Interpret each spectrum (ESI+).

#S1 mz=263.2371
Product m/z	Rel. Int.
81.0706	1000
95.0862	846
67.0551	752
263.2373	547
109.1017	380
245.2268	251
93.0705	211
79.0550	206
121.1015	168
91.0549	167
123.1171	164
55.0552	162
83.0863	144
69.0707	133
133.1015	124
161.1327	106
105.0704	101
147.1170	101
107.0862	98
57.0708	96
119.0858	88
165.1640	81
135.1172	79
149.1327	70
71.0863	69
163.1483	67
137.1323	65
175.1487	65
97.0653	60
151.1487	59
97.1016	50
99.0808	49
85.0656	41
Composition C18H31O+; not identified further. Energy setting: 27.5.
Peak assignments: 263.2373 C18H31O+ (precursor) | 245.2268 C18H29+ (H2O lost) | 175.1487 C13H19+ (C5H12O lost) | 165.1640 C12H21+ (C6H10O lost) | 163.1483 C12H19+ | 161.1327 C12H17+ | 151.1487 C11H19+ | 149.1327 C11H17+ | 147.1170 C11H15+ | 137.1323 C10H17+ | 135.1172 C10H15+ | 133.1015 C10H13+ | 123.1171 C9H15+ | 121.1015 C9H13+ | 119.0858 C9H11+ | 109.1017 C8H13+ | 107.0862 C8H11+ | 105.0704 C8H9+ | 99.0808 C6H11O+ | 97.1016 C7H13+ | 97.0653 C6H9O+ | 95.0862 C7H11+ | 93.0705 C7H9+ | 91.0549 C7H7+ | 85.0656 C5H9O+ | 83.0863 C6H11+ | 81.0706 C6H9+ | 79.0550 C6H7+ | 71.0863 C5H11+ | 69.0707 C5H9+ | 67.0551 C5H7+ | 57.0708 C4H9+ | 55.0552 C4H7+

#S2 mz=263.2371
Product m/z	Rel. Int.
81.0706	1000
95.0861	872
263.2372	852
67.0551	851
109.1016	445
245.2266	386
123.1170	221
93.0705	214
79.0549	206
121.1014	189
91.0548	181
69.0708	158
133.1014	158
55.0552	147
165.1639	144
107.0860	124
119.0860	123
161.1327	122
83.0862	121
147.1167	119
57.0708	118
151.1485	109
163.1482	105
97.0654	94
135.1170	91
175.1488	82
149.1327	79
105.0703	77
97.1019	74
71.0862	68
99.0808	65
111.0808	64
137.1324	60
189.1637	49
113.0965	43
Composition C18H31O+; not identified further. Energy setting: 27.5.
Peak assignments: 263.2372 C18H31O+ (precursor) | 245.2266 C18H29+ (H2O lost) | 189.1637 C14H21+ (C4H10O lost) | 175.1488 C13H19+ (C5H12O lost) | 165.1639 C12H21+ (C6H10O lost) | 163.1482 C12H19+ | 161.1327 C12H17+ | 151.1485 C11H19+ | 149.1327 C11H17+ | 147.1167 C11H15+ | 137.1324 C10H17+ | 135.1170 C10H15+ | 133.1014 C10H13+ | 123.1170 C9H15+ | 121.1014 C9H13+ | 119.0860 C9H11+ | 113.0965 C7H13O+ | 111.0808 C7H11O+ | 109.1016 C8H13+ | 107.0860 C8H11+ | 105.0703 C8H9+ | 99.0808 C6H11O+ | 97.1019 C7H13+ | 97.0654 C6H9O+ | 95.0861 C7H11+ | 93.0705 C7H9+ | 91.0548 C7H7+ | 83.0862 C6H11+ | 81.0706 C6H9+ | 79.0549 C6H7+ | 71.0862 C5H11+ | 69.0708 C5H9+ | 67.0551 C5H7+ | 57.0708 C4H9+ | 55.0552 C4H7+

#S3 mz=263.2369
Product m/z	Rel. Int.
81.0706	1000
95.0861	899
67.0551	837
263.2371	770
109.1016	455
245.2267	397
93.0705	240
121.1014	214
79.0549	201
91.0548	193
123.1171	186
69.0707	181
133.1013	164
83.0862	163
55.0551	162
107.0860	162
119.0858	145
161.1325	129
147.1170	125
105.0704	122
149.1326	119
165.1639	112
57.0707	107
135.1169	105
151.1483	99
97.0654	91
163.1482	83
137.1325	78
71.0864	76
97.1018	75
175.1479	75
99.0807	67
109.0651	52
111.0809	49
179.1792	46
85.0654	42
Composition C18H31O+; not identified further. Energy setting: 27.5.
Peak assignments: 263.2371 C18H31O+ (precursor) | 245.2267 C18H29+ (H2O lost) | 179.1792 C13H23+ (C5H8O lost) | 175.1479 C13H19+ (C5H12O lost) | 165.1639 C12H21+ (C6H10O lost) | 163.1482 C12H19+ | 161.1325 C12H17+ | 151.1483 C11H19+ | 149.1326 C11H17+ | 147.1170 C11H15+ | 137.1325 C10H17+ | 135.1169 C10H15+ | 133.1013 C10H13+ | 123.1171 C9H15+ | 121.1014 C9H13+ | 119.0858 C9H11+ | 111.0809 C7H11O+ | 109.1016 C8H13+ | 109.0651 C7H9O+ | 107.0860 C8H11+ | 105.0704 C8H9+ | 99.0807 C6H11O+ | 97.1018 C7H13+ | 97.0654 C6H9O+ | 95.0861 C7H11+ | 93.0705 C7H9+ | 91.0548 C7H7+ | 85.0654 C5H9O+ | 83.0862 C6H11+ | 81.0706 C6H9+ | 79.0549 C6H7+ | 71.0864 C5H11+ | 69.0707 C5H9+ | 67.0551 C5H7+ | 57.0707 C4H9+ | 55.0551 C4H7+

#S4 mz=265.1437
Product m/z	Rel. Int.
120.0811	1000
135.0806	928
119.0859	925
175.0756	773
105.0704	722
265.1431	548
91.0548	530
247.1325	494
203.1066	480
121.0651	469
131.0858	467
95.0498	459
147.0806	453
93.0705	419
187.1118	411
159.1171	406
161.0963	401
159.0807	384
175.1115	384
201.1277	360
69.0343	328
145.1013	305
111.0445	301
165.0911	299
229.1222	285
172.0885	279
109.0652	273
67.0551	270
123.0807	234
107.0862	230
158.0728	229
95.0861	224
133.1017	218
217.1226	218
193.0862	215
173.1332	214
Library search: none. Formula: undetermined. Precursor loses H2O to 247.1325, 2 H2O to 229.1222, CH2O2 + H2O to 201.1277, C6H10O4 to 119.0859. Small ions: 173.1332 C13H17+, 159.1171 C12H15+, 145.1013 C11H13+, 135.0806 C9H11O+, 133.1017 C10H13+, 131.0858 C10H11+, 123.0807 C8H11O+, 121.0651 C8H9O+, 120.0811 C8H10N+, 119.0859 C9H11+, 111.0445 C6H7O2+, 109.0652 C7H9O+, 107.0862 C8H11+, 105.0704 C8H9+, 95.0861 C7H11+, 95.0498 C6H7O+, 93.0705 C7H9+, 91.0548 C7H7+. Often a marker: 120.0811 (phenylalanine immonium), 91.0548 (benzyl or tropylium); isomers are possible. Energy setting: 27.5.

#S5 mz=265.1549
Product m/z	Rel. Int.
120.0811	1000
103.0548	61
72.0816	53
Likely Phenylalanylvaline, CC(C)C(NC(=O)C(N)Cc1ccccc1)C(=O)O or a close isomer (C14H20N2O3, [M+H]+). Class: Carboxylic acids and derivatives. Energy setting: 27.5.
Peak assignments: 120.0811 C8H10N+ | 103.0548 C8H7+ | 72.0816 C4H10N+
Candidates for C14H20N2O3 [M+H]+, with the chance of each: Phenylalanylvaline, CC(C)C(NC(=O)C(N)Cc1ccccc1)C(=O)O: 79% | none of these: 21%

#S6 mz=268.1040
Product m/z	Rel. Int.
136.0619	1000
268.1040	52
[M+H]+ of C10H13N5O4, probably Adenosine, Nc1ncnc2c1ncn2C1OC(CO)C(O)C1O. Energy setting: 27.5.
Peak assignments: 268.1040 C10H14N5O4+ (precursor) | 136.0619 C5H6N5+ protonated adenine
Candidates for C10H13N5O4 [M+H]+, with the chance of each: Adenosine, Nc1ncnc2c1ncn2C1OC(CO)C(O)C1O: 84% | none of these: 16%

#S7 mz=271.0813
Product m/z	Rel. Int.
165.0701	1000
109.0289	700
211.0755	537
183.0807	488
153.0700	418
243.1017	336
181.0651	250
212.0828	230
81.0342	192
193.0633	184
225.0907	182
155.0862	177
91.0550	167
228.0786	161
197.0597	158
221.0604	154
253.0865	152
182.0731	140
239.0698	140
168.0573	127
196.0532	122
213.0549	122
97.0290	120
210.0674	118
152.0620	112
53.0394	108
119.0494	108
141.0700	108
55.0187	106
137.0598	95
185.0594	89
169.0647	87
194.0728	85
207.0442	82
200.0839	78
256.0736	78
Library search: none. Formula: undetermined. Precursor loses C6H10O5 to 109.0289. Small ions: 155.0862 C12H11+, 109.0289 C6H5O2+, 97.0290 C5H5O2+, 91.0550 C7H7+, 81.0342 C5H5O+. Often a marker: 91.0550 (benzyl or tropylium); isomers are possible. Energy setting: 27.5.

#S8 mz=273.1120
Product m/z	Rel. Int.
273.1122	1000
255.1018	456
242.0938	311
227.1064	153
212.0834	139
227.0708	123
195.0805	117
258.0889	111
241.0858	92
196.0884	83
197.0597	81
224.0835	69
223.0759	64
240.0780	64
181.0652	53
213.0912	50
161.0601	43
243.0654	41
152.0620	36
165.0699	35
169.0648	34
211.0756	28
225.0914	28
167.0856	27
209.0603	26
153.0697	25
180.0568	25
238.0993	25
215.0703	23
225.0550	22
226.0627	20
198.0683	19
C16H17O4+; most likely C16H16O4 as [M+H]+. No structure assigned. Energy setting: 27.5.
Peak assignments: 273.1122 C16H17O4+ (precursor) | 258.0889 C15H14O4+• | 255.1018 C16H15O3+ (H2O lost) | 243.0654 C14H11O4+ (C2H6 lost) | 242.0938 C15H14O3+• | 241.0858 C15H13O3+ (CH4O lost) | 240.0780 C15H12O3+• | 227.1064 C15H15O2+ (CH2O2 lost) | 227.0708 C14H11O3+ (C2H6O lost) | 225.0914 C15H13O2+ (CH4O2 lost) | 225.0550 C14H9O3+ (C2H8O lost) | 224.0835 C15H12O2+• | 223.0759 C15H11O2+ (CH6O2 lost) | 215.0703 C13H11O3+ (C3H6O lost) | 213.0912 C14H13O2+ (C2H4O2 lost) | 212.0834 C14H12O2+• | 211.0756 C14H11O2+ (C2H6O2 lost) | 209.0603 C14H9O2+ (C2H8O2 lost) | 197.0597 C13H9O2+ (C3H8O2 lost) | 196.0884 C14H12O+• | 195.0805 C14H11O+ (C2H6O3 lost) | 181.0652 C13H9O+ (C3H8O3 lost) | 169.0648 C12H9O+ | 167.0856 C13H11+ | 165.0699 C13H9+ | 161.0601 C10H9O2+ | 153.0697 C12H9+

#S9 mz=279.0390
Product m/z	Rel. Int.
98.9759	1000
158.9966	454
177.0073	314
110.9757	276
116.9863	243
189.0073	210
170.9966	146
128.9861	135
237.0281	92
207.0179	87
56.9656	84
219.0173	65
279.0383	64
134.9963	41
Likely calcium adduct ion: CaC8H15O8+. Energy setting: 27.5.

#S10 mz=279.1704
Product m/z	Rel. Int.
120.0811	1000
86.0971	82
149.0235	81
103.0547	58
Tentatively H-Phe-Leu-OH, CC(C)CC(NC(=O)C(N)Cc1ccccc1)C(=O)O or a related isomer (C15H22N2O3, [M+H]+). Energy setting: 27.5.
Peak assignments: 149.0235 C8H5O3+ | 120.0811 C8H10N+ | 103.0547 C8H7+ | 86.0971 C5H12N+

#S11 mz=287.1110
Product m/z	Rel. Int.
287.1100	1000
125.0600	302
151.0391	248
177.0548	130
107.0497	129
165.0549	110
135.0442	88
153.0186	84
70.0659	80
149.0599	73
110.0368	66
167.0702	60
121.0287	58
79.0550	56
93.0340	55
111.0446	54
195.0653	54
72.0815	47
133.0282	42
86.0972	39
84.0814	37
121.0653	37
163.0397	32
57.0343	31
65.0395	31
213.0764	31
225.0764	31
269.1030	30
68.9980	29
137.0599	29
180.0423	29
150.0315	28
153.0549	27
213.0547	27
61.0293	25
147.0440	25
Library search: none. Formula: undetermined. Small ions: 153.0549 C8H9O3+, 125.0600 C7H9O2+, 121.0653 C8H9O+, 111.0446 C6H7O2+, 107.0497 C7H7O+, 93.0340 C6H5O+, 86.0972 C5H12N+, 84.0814 C5H10N+. Energy setting: 27.5.

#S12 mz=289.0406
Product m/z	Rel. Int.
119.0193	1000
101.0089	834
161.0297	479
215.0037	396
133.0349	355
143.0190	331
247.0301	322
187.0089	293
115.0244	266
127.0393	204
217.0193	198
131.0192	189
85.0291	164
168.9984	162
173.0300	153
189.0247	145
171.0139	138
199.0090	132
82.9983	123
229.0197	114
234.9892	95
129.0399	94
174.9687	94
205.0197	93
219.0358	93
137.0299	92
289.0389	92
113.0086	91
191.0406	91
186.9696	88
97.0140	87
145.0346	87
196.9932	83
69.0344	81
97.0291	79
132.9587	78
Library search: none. Formula: undetermined. Precursor loses C2H2O to 247.0301, C2H4O2 to 229.0197. Small ions: 85.0291 C4H5O2+. Energy setting: 27.5.

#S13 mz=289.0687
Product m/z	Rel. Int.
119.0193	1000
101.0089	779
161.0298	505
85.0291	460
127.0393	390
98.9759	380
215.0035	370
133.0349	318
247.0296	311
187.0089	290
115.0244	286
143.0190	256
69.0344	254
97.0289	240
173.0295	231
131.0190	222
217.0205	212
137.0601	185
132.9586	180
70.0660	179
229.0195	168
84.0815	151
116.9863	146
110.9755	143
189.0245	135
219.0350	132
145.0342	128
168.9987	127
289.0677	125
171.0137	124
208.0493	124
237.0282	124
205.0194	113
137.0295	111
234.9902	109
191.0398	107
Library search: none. Formula: undetermined. Small ions: 137.0601 C8H9O2+, 127.0393 C6H7O3+, 97.0289 C5H5O2+, 85.0291 C4H5O2+, 84.0815 C5H10N+. Often a marker: 84.0815 (lysine or pipecolate immonium); isomers are possible. Energy setting: 27.5.

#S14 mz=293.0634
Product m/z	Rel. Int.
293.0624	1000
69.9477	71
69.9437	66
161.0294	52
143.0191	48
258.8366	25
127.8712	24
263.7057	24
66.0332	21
Reads as inorganic or metal-containing ion. Energy setting: 27.5.

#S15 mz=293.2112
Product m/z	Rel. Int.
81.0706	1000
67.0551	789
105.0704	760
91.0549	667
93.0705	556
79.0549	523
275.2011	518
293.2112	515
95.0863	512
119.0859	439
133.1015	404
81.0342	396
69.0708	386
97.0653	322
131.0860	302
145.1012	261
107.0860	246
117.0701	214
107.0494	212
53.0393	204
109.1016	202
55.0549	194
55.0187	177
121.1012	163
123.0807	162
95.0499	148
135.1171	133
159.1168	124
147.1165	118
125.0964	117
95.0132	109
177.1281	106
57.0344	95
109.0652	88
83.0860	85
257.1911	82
C18H29O3+; most likely C18H28O3 as [M+H]+. No structure assigned. Energy setting: 27.5.
Peak assignments: 293.2112 C18H29O3+ (precursor) | 275.2011 C18H27O2+ (H2O lost) | 257.1911 C18H25O+ (2 H2O lost) | 177.1281 C12H17O+ | 159.1168 C12H15+ | 147.1165 C11H15+ | 145.1012 C11H13+ | 135.1171 C10H15+ | 133.1015 C10H13+ | 131.0860 C10H11+ | 125.0964 C8H13O+ | 123.0807 C8H11O+ | 121.1012 C9H13+ | 119.0859 C9H11+ | 117.0701 C9H9+ | 109.1016 C8H13+ | 109.0652 C7H9O+ | 107.0860 C8H11+ | 107.0494 C7H7O+ | 105.0704 C8H9+ | 97.0653 C6H9O+ | 95.0863 C7H11+ | 95.0499 C6H7O+ | 95.0132 C5H3O2+ | 93.0705 C7H9+ | 91.0549 C7H7+ | 83.0860 C6H11+ | 81.0706 C6H9+ | 81.0342 C5H5O+ | 79.0549 C6H7+ | 69.0708 C5H9+ | 67.0551 C5H7+ | 57.0344 C3H5O+ | 55.0549 C4H7+ | 55.0187 C3H3O+ | 53.0393 C4H5+

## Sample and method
Source given for the study: Arundina graminifolia
Acquired on: Q Exactive
Study: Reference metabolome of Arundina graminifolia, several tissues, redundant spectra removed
